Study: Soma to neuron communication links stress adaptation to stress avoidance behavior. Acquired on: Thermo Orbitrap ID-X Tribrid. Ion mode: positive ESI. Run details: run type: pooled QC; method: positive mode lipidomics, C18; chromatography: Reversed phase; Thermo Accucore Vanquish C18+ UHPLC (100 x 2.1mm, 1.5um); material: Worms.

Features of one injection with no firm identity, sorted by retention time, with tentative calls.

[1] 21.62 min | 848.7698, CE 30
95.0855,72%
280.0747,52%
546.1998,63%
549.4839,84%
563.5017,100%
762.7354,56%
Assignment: Ion C53H102NO6+, likely [M+NH4]+ of C53H98O6; structure open.

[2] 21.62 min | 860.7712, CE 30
109.1008,14% C8H13+
121.1021,17%
189.8757,12%
236.1063,11% C16H14NO+
575.5034,100% C37H67O4+
630.7895,11%
633.8054,12%
718.0888,12%
Assignment: Ion C54H102NO6+, likely [M+NH4]+ of C54H98O6; structure open. Class: Glycerolipids. This scan alone may not settle the call. The spectrum may be mixed.

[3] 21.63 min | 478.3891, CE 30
88.1119,100% C5H14N+
89.1152,1%
Assignment: Tentative composition C29H52NO4+.

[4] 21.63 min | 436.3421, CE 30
57.0700,17% C4H9+
66.0086,12%
146.1423,12%
149.0232,100% C8H5O3+
167.0346,25%
343.3586,14%
Assignment: Ion C26H46NO4+, likely [M+NH4]+ of C26H42O4; structure open. Class: Benzene and substituted derivatives. This scan alone may not settle the call.

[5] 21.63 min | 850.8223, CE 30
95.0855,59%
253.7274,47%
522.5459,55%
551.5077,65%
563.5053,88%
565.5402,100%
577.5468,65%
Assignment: Tentative composition C54H108NO5+.

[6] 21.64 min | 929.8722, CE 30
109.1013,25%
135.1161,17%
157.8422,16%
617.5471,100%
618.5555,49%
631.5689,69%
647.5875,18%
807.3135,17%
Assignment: Tentative composition C60H114NO5+. The selected precursor is its M+1 isotope peak.

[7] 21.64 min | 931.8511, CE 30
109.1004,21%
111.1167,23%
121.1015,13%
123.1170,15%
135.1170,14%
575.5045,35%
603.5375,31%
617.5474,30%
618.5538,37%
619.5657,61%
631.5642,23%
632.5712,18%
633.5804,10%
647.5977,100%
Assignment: Tentative composition C59H112NO6+. The spectrum may be mixed.

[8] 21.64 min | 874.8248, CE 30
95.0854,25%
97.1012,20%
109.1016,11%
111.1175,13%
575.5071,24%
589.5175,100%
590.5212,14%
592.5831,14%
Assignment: Low-mass fragments fit 97.1012 C7H13+, 95.0854 C7H11+. No confident formula. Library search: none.

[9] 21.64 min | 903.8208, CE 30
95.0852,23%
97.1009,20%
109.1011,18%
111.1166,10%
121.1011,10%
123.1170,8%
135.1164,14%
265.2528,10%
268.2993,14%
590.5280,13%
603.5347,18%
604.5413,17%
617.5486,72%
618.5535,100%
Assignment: The ion is C57H108NO6+. Class: Glycerolipids. The selected precursor is its M+1 isotope peak. The spectrum may be mixed.

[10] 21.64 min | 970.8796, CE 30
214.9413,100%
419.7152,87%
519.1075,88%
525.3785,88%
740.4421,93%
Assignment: Tentative composition C62H116NO6+. Some main peaks are unassigned, so the spectrum may be mixed.

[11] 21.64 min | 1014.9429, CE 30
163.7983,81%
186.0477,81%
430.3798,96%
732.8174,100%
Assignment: Tentative composition C65H124NO6+. This scan alone may not settle the call.

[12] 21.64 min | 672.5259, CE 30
75.9485,17%
89.0595,100% C4H9O2+
105.9388,20%
133.0856,87% C6H13O3+
177.1126,19% C8H17O4+
308.3079,16%
Assignment: Ion C34H74NO11+, likely [M+NH4]+ of C34H70O11; structure open. Class: Organooxygen compounds.
Chance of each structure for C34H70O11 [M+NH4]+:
- 0.28 CCCCCCCCCCCCCCOCCOCCOCCOCCOCCOCCOCCOCCOCCOCCO
- 0.05 CCCCCCCCCCCCC(C)OCCOCCOCCOCCOCCOCCOCCOCCOCCOCCO (in silico)
- 0.67 something else

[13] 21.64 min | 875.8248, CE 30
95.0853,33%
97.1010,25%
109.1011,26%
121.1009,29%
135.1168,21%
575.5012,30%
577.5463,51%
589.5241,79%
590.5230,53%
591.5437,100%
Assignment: Tentative composition C57H109O5+. The selected precursor is its M+2 isotope peak. The spectrum may be mixed.

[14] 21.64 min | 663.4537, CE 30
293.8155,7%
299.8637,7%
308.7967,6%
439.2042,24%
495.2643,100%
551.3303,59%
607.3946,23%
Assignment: The ion is C42H64O4P+. This scan alone may not settle the call.

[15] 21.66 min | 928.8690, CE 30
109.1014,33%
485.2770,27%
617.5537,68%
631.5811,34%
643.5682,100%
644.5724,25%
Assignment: Tentative composition C60H114NO5+. This scan alone may not settle the call.
